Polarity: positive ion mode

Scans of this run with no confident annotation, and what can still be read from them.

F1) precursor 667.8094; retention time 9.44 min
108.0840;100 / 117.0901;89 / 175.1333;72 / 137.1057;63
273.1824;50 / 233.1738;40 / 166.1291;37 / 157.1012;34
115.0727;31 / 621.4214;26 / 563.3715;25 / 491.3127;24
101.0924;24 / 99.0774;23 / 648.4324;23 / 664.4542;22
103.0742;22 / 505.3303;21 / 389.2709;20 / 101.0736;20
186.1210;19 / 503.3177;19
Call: Fragments with one fitting formula: 157.1012 C12H13+.

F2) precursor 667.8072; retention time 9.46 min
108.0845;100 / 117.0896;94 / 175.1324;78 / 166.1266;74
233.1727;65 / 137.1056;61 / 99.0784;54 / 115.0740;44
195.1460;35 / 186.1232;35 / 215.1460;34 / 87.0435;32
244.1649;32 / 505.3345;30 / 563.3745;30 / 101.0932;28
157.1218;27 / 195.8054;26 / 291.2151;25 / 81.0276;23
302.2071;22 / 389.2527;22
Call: Fragments with one fitting formula: 157.1218 C9H17O2+, 87.0435 C4H7O2+.

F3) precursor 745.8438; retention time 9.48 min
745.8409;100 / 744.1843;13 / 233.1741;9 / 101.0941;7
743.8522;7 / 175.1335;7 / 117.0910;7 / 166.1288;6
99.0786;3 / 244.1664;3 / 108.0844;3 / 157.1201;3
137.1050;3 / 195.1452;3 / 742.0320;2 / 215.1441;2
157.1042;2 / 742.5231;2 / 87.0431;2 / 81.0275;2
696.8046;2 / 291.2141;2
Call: Fragments with one fitting formula: 117.0910 C6H13O2+, 87.0431 C4H7O2+.
